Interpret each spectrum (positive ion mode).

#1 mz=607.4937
strong (>30%): 71.086 [C5H11+] 81.070 [C6H9+] 95.086 [C7H11+] 99.081 [C6H11O+] 179.143 [C12H19O+] 194.118 277.216 [C18H29O2+] 313.274 [C19H37O3+] 351.253 [C21H35O4+] 453.307 481.302 589.483 [C37H65O5+ loss of H2O]
medium (5-30%): 57.070 [C4H9+] 67.054 [C5H7+] 83.086 [C6H11+] 93.070 [C7H9+] 107.086 [C8H11+] 135.117 [C10H15+] 151.112 [C10H15O+] 161.133 [C12H17+] 308.295 590.485
Best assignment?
Ion formula probably C37H67O6+. RT = 10.2 min

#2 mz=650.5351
strong (>30%): 67.054 [C5H7+] 81.070 [C6H9+] 95.086 [C7H11+] 109.101 [C8H13+] 337.274 [C21H37O3+] 353.269 [C21H37O4+] 615.498 [C39H67O5+ loss of H2O + NH3]
medium (5-30%): 69.070 [C5H9+] 71.086 [C5H11+] 83.086 [C6H11+] 93.070 [C7H9+] 97.101 [C7H13+] 99.081 [C6H11O+] 107.086 [C8H11+] 121.101 [C9H13+] 123.117 [C9H15+] 135.117 [C10H15+] 147.117 [C11H15+] 149.133 [C11H17+] 163.148 [C12H19+] 261.222 [C18H29O+] 279.232 [C18H31O2+]
Identity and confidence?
Ion formula probably C39H72NO6+. RT = 10.2 min

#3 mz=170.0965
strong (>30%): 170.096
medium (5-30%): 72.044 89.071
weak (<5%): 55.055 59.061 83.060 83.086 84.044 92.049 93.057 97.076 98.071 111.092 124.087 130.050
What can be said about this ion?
The ion is C12H12N+. RT = 10.3 min

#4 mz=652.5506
strong (>30%): 81.070 [C6H9+] 95.086 [C7H11+] 261.222 [C18H29O+] 335.258 [C21H35O3+] 339.289 [C21H39O3+]
medium (5-30%): 67.054 [C5H7+] 69.070 [C5H9+] 83.086 [C6H11+] 93.070 [C7H9+] 97.101 [C7H13+] 107.086 [C8H11+] 109.101 [C8H13+] 121.101 [C9H13+] 135.117 [C10H15+] 149.133 [C11H17+] 163.148 [C12H19+] 243.211 [C18H27+] 337.274 [C21H37O3+] 340.293 341.209 599.504 [C39H67O4+ loss of 2 H2O + NH3] 617.512 [C39H69O5+ loss of H2O + NH3]
What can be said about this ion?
Ion formula probably C39H74NO6+. RT = 10.2 min

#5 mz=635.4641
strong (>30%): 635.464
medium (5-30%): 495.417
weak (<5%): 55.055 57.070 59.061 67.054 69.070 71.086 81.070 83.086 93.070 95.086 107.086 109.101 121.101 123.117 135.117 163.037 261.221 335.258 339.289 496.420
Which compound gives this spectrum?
By mass alone: 135.117 C10H15+, 121.101 C9H13+, 109.101 C8H13+, 107.086 C8H11+, 95.086 C7H11+, 93.070 C7H9+, 83.086 C6H11+, 81.070 C6H9+, 71.086 C5H11+, 69.070 C5H9+, 67.054 C5H7+, 59.061 C2H7N2+, 57.070 C4H9+. RT = 10.2 min

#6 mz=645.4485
strong (>30%): 213.076 [C10H13O5+] 645.448 [C37H66KO6+ (precursor)]
medium (5-30%): 139.076 [C8H11O2+] 167.070 [C9H11O3+] 177.052 185.081 [C9H13O4+] 214.079 365.208 [C19H34KO4+] 491.386 [C29H56KO3+] 492.390
weak (<5%): 57.070 71.086 [C5H11+] 81.070 [C6H9+] 95.086 [C7H11+] 107.086 109.101 123.044 123.080 [C8H11O+] 169.086 [C9H13O3+] 195.065 [C10H11O4+] 303.227 594.460
Annotation?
Ion formula probably C37H66KO6+. RT = 10.2 min

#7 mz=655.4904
strong (>30%): 655.490 [C39H68NaO6+ (precursor)]
medium (5-30%): 319.224 [C18H32NaO3+] 375.251 [C21H36NaO4+]
weak (<5%): 57.070 [C4H9+] 60.045 67.054 [C5H7+] 69.070 [C5H9+] 81.070 [C6H9+] 83.086 [C6H11+] 93.070 [C7H9+] 95.086 [C7H11+] 107.086 [C8H11+] 109.101 [C8H13+] 153.055 [C8H9O3+] 198.112 282.279 317.210 [C18H30NaO3+] 320.228 329.211 [C21H29O3+] 337.275 [C21H37O3+] 376.254 638.607
Best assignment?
Ion C39H68NaO6+, likely [M+Na]+ of C39H68O6; structure open. RT = 10.2 min

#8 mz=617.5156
strong (>30%): 67.054 [C5H7+] 81.070 [C6H9+] 95.086 [C7H11+] 339.290 [C21H39O3+] 617.514 [C39H69O5+ (precursor)]
medium (5-30%): 57.070 [C4H9+] 69.070 [C5H9+] 83.086 [C6H11+] 93.070 [C7H9+] 97.101 [C7H13+] 107.086 [C8H11+] 109.101 [C8H13+] 119.086 [C9H11+] 121.101 [C9H13+] 123.117 [C9H15+] 133.101 [C10H13+] 135.117 [C10H15+] 149.133 [C11H17+] 163.148 [C12H19+] 261.222 [C18H29O+] 335.258 [C21H35O3+] 599.505 [C39H67O4+ loss of H2O]
What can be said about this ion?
Ion formula probably C39H69O5+. RT = 10.2 min

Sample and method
Sample origin: Alternaria
Mass spectrometer: Q Exactive
Preparation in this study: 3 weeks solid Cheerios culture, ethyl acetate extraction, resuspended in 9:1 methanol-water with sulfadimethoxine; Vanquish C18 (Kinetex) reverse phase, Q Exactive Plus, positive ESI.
Material: fungal culture extract
Extract: ethyl acetate
Time: 3 weeks
Method: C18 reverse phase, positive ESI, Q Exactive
Title: Chemical and Genetic Fungal Diversity
MassIVE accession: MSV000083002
